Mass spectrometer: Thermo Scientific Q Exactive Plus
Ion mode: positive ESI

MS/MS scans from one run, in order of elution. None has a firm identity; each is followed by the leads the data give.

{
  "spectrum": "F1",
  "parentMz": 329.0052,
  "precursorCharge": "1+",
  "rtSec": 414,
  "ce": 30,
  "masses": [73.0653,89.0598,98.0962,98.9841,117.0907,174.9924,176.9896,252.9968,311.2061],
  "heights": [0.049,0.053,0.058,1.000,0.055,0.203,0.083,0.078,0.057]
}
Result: Tentative composition C9H19Cl3O4P+. The selected precursor is its M+2 isotope peak. (p = 0.75)

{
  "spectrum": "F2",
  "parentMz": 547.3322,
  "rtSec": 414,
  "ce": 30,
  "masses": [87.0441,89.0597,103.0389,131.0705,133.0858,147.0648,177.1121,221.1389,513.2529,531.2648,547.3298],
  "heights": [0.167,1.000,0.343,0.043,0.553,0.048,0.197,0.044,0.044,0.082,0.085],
  "ion": ["C4H7O2+","C4H9O2+","C4H7O3+","C6H11O3+","","C6H11O4+","C8H17O4+","C10H21O5+","","","C24H51O13+ precursor"]
}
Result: Likely dodecaethylene glycol, OCCOCCOCCOCCOCCOCCOCCOCCOCCOCCOCCOCCO (C24H50O13, [M+H]+). Likely class: Organooxygen compounds. (p = 0.81).
Candidates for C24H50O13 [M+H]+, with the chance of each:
- dodecaethylene glycol, OCCOCCOCCOCCOCCOCCOCCOCCOCCOCCOCCOCCO: 81%
- something else: 19%

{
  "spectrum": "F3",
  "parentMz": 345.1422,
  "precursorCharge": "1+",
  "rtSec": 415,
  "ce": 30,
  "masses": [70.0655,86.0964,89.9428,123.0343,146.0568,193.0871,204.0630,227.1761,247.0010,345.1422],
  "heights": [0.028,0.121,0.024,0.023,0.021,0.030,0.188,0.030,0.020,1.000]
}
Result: Low-mass fragments fit 86.0964 C5H12N+, 70.0655 C4H8N+. Commonly read as 86.0964 (leucine or isoleucine immonium), though other structures fit. Candidate ion formulas, none certain: C16H22N2NaO5+, score 0.12.

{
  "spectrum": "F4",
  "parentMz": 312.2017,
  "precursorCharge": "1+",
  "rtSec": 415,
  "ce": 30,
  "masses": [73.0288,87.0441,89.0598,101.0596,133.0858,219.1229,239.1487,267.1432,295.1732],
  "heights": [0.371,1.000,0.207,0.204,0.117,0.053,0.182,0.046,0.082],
  "ion": ["C3H5O2+","C4H7O2+","C4H9O2+","C5H9O2+","","C10H19O5+ (C3H11NO2 lost)","C10H23O6+ (C3H7NO lost)","C11H23O7+ (C2H7N lost)",""]
}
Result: Tentative composition C13H30NO7+. (p = 0.66).
Candidates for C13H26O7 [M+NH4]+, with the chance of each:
- COCCOCCOCCOCCOCCC(=O)OC: 7%
- COCCOCCOCCOCCOCCOC(C)=O: 7%
- something else: 86%

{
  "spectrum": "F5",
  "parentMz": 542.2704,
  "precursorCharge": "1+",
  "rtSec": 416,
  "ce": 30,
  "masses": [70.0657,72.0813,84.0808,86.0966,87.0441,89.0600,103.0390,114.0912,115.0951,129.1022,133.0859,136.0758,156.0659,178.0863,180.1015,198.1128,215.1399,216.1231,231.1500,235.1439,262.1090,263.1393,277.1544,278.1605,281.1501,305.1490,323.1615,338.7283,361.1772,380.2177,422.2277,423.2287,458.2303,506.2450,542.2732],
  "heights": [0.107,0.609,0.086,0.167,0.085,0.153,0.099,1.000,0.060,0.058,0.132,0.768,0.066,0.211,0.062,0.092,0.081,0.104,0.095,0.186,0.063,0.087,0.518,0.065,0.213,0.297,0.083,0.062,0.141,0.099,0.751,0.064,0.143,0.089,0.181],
  "ion": ["C4H8N+","C4H10N+","C5H10N+","C5H12N+","C4H7O2+","C4H9O2+","C4H7O3+","C6H12NO+","","C6H13N2O+","","C8H10NO+","C7H10NO3+","C10H12NO2+","C10H14NO2+","C10H16NO3+","C10H19N2O3+","C10H18NO4+","C14H19N2O+","C13H19N2O2+","","C14H19N2O3+","C15H21N2O3+","","C14H21N2O4+","C16H21N2O4+","","","C19H25N2O5+ (C6H15NO5 lost)","C19H30N3O5+ (C6H10O5 lost)","C21H32N3O6+ (C4H8O4 lost)","","C24H32N3O6+ (CH8O4 lost)","","C25H40N3O10+ precursor"]
}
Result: C25H40N3O10+; most likely C25H39N3O10 as [M+H]+. No structure assigned. (p = 0.89).
Candidates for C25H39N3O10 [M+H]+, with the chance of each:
- CC(C)C(NC(=O)C(Cc1ccc(O)cc1)NC(=O)C(NC1OC(CO)C(O)C(O)C1O)C(C)C)C(=O)O (in silico): 15%
- something else: 85%

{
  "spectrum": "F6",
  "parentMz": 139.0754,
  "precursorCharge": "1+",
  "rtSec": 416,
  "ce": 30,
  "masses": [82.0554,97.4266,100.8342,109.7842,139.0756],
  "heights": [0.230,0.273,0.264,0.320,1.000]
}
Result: Tentative composition C8H11O2+. This scan alone may not settle the call. Some main peaks are unassigned, so the spectrum may be mixed.

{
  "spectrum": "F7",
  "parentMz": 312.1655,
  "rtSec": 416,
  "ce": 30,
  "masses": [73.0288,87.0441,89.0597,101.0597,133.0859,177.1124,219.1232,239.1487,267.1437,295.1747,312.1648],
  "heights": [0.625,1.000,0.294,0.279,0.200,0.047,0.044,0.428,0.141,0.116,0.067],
  "ion": ["C3H5O2+","C4H7O2+","C4H9O2+","C5H9O2+","","C8H17O4+ (C4H9NO4 lost)","C10H19O5+ (C2H7NO3 lost)","C10H23O6+ (C2H3NO2 lost)","C11H23O7+ (CH3NO lost)","","C12H26NO8+ precursor"]
}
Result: C12H26NO8+; most likely C12H22O8 as [M+NH4]+. No structure assigned. (p = 0.71) The spectrum may be mixed.
Candidates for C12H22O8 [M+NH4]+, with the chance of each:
- O=COCCOCCOCCOCCOCCOC=O (in silico): 18%
- something else: 82%

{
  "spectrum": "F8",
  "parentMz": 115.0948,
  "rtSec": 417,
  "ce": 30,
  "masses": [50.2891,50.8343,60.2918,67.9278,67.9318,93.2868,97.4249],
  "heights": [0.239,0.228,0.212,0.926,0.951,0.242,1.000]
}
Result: Tentative composition C6H12NO+. The selected precursor is its M+1 isotope peak.

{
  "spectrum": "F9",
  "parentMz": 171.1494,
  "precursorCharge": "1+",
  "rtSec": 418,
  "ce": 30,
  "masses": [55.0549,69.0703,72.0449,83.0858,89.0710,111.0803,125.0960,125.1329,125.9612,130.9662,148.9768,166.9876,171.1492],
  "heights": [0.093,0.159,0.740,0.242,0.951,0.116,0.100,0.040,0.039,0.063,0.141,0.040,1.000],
  "ion": ["C4H7+ (C5H12N2O lost)","C5H9+ (C4H10N2O lost)","C3H6NO+ (C6H13N lost)","C6H11+ (C3H8N2O lost)","C3H9N2O+ (C6H10 lost)","C7H11O+ (C2H8N2 lost)","C8H13O+ (CH6N2 lost)","","","","","","C9H19N2O+ precursor"]
}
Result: C9H19N2O+; most likely C9H18N2O as [M+H]+. No structure assigned. (p = 0.88).
Candidates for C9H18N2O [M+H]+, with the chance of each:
- 3-Cyclohexyl-1,1-dimethylurea, CN(C)C(=O)NC1CCCCC1: 27%
- something else: 73%

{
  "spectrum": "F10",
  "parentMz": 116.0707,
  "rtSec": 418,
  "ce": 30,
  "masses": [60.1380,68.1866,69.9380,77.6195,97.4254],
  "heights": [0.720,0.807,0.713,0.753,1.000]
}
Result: Tentative composition C5H10NO2+. This scan alone may not settle the call. Some main peaks are unassigned, so the spectrum may be mixed.

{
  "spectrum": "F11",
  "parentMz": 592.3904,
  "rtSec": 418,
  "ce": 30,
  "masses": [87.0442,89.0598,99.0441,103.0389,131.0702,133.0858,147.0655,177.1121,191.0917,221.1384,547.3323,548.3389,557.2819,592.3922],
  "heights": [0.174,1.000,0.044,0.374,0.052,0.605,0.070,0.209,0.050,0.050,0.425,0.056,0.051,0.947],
  "ion": ["C4H7O2+","C4H9O2+","C5H7O2+","C4H7O3+","C6H11O3+","","C6H11O4+","C8H17O4+","C8H15O5+","C10H21O5+","C24H51O13+ (C2H7N lost)","","","C26H58NO13+ precursor"]
}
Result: C26H58NO13+; most likely C26H54O13 as [M+NH4]+. No structure assigned. (p = 0.75).
Candidates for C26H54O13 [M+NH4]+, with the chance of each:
- CCOCCOCCOCCOCCOCCOCCOCCOCCOCCOCCOCCOCCO: 43%
- OCCOCCOCCOCCOCCOCCCCOCCOCCOCCOCCOCCOCCO: 5%
- something else: 52%

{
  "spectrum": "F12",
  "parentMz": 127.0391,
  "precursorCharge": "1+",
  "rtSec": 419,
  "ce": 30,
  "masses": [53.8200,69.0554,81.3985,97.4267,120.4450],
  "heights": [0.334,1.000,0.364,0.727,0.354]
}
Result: The ion is C6H7O3+. This scan alone may not settle the call. Some main peaks are unassigned, so the spectrum may be mixed.

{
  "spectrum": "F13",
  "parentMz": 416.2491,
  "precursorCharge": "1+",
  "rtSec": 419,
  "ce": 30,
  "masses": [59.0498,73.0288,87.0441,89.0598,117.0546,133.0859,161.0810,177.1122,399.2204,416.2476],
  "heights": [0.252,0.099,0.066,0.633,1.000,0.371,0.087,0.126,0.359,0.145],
  "ion": ["C3H7O+","C3H5O2+","C4H7O2+","C4H9O2+","C5H9O3+","","C7H13O4+","C8H17O4+","","C17H38NO10+ precursor"]
}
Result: Tentatively COC(=O)COCCOCCOCCOCCOCCOCCOCCO (C17H34O10, [M+NH4]+). Likely class: Carboxylic acids and derivatives. (p = 0.68).
Candidates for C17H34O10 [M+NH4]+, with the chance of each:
- COC(=O)COCCOCCOCCOCCOCCOCCOCCO: 68%
- O=C(O)CCOCCOCCOCCOCCOCCOCCOCCO: 4%
- something else: 28%

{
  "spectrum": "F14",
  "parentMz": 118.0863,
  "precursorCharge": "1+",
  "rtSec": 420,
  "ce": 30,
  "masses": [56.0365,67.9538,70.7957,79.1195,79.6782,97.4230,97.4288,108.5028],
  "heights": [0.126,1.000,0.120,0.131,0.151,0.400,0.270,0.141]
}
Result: Tentative composition C5H12NO2+. This scan alone may not settle the call. Some main peaks are unassigned, so the spectrum may be mixed.

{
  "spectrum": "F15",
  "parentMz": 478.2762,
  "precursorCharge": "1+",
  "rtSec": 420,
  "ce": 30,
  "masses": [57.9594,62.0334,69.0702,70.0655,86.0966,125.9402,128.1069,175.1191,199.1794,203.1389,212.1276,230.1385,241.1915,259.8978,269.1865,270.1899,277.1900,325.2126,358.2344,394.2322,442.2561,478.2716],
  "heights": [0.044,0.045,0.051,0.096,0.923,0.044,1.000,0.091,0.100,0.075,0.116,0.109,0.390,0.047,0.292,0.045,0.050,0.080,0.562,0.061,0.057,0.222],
  "ion": ["","","C5H9+","C4H8N+","C5H12N+","","C7H14NO+","","","C9H19N2O3+","C11H18NO3+","C11H20NO4+","C13H25N2O2+","","C14H25N2O3+","","","C17H29N2O4+ (C4H11NO5 lost)","C17H32N3O5+ (C4H8O4 lost)","C20H32N3O5+ (CH8O4 lost)","C21H36N3O7+ (2 H2O lost)","C21H40N3O9+ precursor"]
}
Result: C21H40N3O9+; most likely C21H39N3O9 as [M+H]+. No structure assigned. (p = 0.88)

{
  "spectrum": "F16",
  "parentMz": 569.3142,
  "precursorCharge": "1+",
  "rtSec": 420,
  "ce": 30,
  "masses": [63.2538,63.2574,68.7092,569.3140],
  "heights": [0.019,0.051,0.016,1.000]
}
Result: The ion is C24H50NaO13+. This ion alone may not settle the call.
